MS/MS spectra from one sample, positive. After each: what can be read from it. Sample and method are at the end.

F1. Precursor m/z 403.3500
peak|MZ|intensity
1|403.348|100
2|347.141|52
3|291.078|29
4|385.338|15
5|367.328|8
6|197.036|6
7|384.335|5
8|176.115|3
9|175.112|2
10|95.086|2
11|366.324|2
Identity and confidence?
Precursor loses H2O to 385.338, 2 H2O to 367.328. Eluted at 31.0 min.

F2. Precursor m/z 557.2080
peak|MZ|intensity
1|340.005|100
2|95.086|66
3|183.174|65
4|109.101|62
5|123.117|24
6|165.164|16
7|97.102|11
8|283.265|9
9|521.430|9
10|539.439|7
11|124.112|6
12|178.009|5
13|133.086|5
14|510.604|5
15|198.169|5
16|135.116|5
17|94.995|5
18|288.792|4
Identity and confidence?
Small ions: 165.164 C12H21+, 123.117 C9H15+, 109.101 C8H13+, 97.102 C7H13+, 95.086 C7H11+. Eluted at 31.0 min.

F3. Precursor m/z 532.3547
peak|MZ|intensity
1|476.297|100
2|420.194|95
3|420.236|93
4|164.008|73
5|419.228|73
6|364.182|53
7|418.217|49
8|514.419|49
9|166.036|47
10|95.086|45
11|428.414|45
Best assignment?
Best ion formula, uncertain: C38H46NO+. Eluted at 31.1 min.

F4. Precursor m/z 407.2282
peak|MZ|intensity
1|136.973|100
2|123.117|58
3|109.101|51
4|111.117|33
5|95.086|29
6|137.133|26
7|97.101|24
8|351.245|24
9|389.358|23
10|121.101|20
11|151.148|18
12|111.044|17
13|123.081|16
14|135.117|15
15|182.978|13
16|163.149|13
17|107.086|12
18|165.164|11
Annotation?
Small ions: 165.164 C12H21+, 163.149 C12H19+, 151.148 C11H19+, 137.133 C10H17+, 135.117 C10H15+, 123.117 C9H15+, 121.101 C9H13+, 111.117 C8H15+, 109.101 C8H13+, 107.086 C8H11+, 97.101 C7H13+, 95.086 C7H11+. Eluted at 31.2 min.

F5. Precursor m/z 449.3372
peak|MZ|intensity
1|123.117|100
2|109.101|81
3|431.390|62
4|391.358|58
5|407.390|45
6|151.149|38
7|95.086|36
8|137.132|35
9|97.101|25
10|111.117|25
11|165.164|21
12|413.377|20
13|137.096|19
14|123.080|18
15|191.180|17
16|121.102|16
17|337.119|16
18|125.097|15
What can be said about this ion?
Small ions: 165.164 C12H21+, 151.149 C11H19+, 123.117 C9H15+, 121.102 C9H13+, 111.117 C8H15+, 109.101 C8H13+, 97.101 C7H13+, 95.086 C7H11+. Eluted at 31.2 min.

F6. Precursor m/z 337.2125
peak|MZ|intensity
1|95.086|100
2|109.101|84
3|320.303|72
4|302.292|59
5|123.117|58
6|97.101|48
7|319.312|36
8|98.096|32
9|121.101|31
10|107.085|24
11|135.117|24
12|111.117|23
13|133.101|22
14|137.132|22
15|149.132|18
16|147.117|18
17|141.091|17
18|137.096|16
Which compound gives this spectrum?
Small ions: 149.132 C11H17+, 147.117 C11H15+, 137.132 C10H17+, 135.117 C10H15+, 133.101 C10H13+, 123.117 C9H15+, 121.101 C9H13+, 111.117 C8H15+, 109.101 C8H13+, 107.085 C8H11+, 98.096 C6H12N+, 97.101 C7H13+, 95.086 C7H11+. Eluted at 31.3 min.

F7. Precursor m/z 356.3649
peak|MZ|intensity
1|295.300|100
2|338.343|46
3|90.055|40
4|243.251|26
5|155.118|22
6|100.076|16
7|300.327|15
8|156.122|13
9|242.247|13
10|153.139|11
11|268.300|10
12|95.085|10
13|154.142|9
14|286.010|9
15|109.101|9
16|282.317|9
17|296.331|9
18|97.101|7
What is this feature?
Small ions: 153.139 C9H17N2+, 109.101 C8H13+, 97.101 C7H13+, 95.085 C7H11+, 90.055 C3H8NO2+. Eluted at 31.4 min.

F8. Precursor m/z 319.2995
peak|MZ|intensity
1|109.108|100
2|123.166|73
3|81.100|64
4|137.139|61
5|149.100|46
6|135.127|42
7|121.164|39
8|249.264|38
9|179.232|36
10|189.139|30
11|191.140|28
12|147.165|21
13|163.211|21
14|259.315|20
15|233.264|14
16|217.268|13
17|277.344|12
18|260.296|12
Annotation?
Composition C22H39O+; not identified further. A better scan would help confirm this. Much of the strong signal is not assigned to this ion. Eluted at 31.5 min.

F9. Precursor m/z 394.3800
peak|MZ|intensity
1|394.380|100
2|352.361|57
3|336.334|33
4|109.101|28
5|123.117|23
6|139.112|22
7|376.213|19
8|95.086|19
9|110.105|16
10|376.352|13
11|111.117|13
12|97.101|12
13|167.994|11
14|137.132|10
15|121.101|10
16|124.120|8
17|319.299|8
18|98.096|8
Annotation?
Small ions: 137.132 C10H17+, 123.117 C9H15+, 111.117 C8H15+, 109.101 C8H13+, 98.096 C6H12N+, 97.101 C7H13+, 95.086 C7H11+. Eluted at 31.5 min.

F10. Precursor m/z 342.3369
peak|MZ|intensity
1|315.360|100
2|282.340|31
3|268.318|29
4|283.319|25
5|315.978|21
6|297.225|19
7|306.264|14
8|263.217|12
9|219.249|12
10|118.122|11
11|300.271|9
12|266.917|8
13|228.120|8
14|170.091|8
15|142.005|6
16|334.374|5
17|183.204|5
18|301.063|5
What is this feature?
Composition C21H44NO2+; not identified further. A better scan would help confirm this. Much of the strong signal is not assigned to this ion. Eluted at 31.6 min.

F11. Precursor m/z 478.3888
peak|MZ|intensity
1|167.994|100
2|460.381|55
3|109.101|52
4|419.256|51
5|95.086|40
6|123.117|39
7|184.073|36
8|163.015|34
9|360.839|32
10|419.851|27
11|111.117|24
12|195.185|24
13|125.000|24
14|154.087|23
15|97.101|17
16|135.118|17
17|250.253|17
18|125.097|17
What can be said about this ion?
Precursor loses H2O to 460.381. Small ions: 135.118 C10H15+, 125.097 C8H13O+, 123.117 C9H15+, 111.117 C8H15+, 109.101 C8H13+, 97.101 C7H13+, 95.086 C7H11+. Eluted at 31.6 min.

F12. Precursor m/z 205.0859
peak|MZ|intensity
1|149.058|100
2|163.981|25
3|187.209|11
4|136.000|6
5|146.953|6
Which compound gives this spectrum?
Composition C12H13O3+; not identified further. May be an in-source fragment. Much of the strong signal is not assigned to this ion. Eluted at 31.8 min.

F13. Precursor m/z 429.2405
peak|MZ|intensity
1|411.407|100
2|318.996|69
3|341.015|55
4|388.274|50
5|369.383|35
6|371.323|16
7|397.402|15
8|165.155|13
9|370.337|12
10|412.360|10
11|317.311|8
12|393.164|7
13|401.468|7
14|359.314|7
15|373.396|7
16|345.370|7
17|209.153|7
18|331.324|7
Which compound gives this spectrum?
Reads as siloxane background ion. A better scan would help confirm this. (p = 0.93). Eluted at 32.0 min.

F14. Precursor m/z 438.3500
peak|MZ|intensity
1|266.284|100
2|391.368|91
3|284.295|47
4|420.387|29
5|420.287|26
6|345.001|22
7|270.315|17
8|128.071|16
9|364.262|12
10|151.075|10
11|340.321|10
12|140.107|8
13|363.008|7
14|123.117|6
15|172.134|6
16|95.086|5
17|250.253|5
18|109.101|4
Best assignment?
Small ions: 123.117 C9H15+, 95.086 C7H11+. Eluted at 32.0 min.

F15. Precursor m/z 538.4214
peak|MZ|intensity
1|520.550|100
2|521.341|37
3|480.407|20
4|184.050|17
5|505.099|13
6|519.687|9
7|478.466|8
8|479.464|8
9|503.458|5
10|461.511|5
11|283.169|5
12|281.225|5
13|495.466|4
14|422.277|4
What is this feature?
Composition C28H61NO6P+; not identified further. A better scan would help confirm this. Eluted at 32.2 min.

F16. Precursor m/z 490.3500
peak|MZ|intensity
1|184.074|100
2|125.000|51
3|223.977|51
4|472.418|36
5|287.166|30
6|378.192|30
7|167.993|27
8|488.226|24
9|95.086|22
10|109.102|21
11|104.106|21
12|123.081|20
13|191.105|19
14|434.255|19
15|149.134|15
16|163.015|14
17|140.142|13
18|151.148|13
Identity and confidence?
Small ions: 151.148 C11H19+, 109.102 C8H13+, 104.106 C5H14NO+, 95.086 C7H11+. Eluted at 32.2 min.

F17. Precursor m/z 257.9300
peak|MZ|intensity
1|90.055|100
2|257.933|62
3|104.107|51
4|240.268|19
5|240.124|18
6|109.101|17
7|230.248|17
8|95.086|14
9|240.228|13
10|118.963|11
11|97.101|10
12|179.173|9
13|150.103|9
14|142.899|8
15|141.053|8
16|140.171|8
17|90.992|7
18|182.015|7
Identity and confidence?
Unassigned. Eluted at 32.2 min.

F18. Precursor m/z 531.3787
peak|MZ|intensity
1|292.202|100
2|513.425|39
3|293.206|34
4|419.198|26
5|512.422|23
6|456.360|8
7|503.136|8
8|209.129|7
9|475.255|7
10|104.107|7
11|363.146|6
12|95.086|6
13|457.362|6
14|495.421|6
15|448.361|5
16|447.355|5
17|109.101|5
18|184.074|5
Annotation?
Small ions: 104.107 C5H14NO+, 95.086 C7H11+. Eluted at 32.2 min.

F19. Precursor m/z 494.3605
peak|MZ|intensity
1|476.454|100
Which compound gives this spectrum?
Composition C25H53NO6P+; not identified further. A better scan would help confirm this. Much of the strong signal is not assigned to this ion. Eluted at 32.4 min.

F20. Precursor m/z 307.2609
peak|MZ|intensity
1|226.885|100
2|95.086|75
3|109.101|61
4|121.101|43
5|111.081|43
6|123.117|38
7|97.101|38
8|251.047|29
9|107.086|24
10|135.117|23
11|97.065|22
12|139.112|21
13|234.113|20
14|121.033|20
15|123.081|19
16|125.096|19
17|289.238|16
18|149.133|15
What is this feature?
Small ions: 149.133 C11H17+, 123.117 C9H15+, 109.101 C8H13+, 107.086 C8H11+, 97.101 C7H13+, 95.086 C7H11+. Eluted at 32.5 min.

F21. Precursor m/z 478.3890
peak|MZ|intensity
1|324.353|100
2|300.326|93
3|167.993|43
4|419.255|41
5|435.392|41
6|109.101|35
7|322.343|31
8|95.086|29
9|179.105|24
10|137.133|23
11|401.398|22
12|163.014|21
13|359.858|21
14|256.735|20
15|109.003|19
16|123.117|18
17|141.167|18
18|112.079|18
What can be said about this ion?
Small ions: 137.133 C10H17+, 123.117 C9H15+, 109.101 C8H13+, 95.086 C7H11+. Eluted at 32.6 min.

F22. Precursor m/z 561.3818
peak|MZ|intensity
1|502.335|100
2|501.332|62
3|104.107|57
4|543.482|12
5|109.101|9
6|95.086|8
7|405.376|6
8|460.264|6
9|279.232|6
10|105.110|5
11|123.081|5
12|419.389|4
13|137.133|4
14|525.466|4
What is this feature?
Small ions: 109.101 C8H13+, 104.107 C5H14NO+, 95.086 C7H11+. Eluted at 32.6 min.

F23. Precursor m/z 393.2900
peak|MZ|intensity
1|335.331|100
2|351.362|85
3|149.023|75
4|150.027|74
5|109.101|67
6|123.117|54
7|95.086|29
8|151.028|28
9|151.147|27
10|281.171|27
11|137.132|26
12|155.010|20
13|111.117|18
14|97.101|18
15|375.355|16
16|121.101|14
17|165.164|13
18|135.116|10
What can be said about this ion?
Small ions: 165.164 C12H21+, 137.132 C10H17+, 123.117 C9H15+, 121.101 C9H13+, 111.117 C8H15+, 109.101 C8H13+, 97.101 C7H13+, 95.086 C7H11+. Eluted at 32.7 min.

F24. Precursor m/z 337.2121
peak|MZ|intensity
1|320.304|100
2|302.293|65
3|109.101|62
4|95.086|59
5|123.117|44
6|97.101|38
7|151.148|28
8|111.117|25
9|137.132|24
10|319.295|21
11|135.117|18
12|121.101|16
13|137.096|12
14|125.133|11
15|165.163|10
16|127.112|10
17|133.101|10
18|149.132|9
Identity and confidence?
Small ions: 151.148 C11H19+, 137.132 C10H17+, 135.117 C10H15+, 125.133 C9H17+, 123.117 C9H15+, 121.101 C9H13+, 111.117 C8H15+, 109.101 C8H13+, 97.101 C7H13+, 95.086 C7H11+. Eluted at 32.7 min.

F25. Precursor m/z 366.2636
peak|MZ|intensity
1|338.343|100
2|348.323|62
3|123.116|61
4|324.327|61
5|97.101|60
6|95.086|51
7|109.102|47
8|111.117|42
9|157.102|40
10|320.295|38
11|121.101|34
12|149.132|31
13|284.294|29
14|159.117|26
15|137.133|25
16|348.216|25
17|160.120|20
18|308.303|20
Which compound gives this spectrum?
Best ion formula, uncertain: C21H36NO4+. Eluted at 32.7 min.

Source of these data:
Organism or sample type: Mus musculus; MERS coronavirus
Instrument: LTQ Orbitrap Velos
Treatment: icMERS-CoV MA1 infection, 5x10^6 pfu
Time: day 7
Dose: 5x10^6 pfu
Material: lung
Method: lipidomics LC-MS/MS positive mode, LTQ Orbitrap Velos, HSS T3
Strain: C57BL/6J-hDPP4
Project: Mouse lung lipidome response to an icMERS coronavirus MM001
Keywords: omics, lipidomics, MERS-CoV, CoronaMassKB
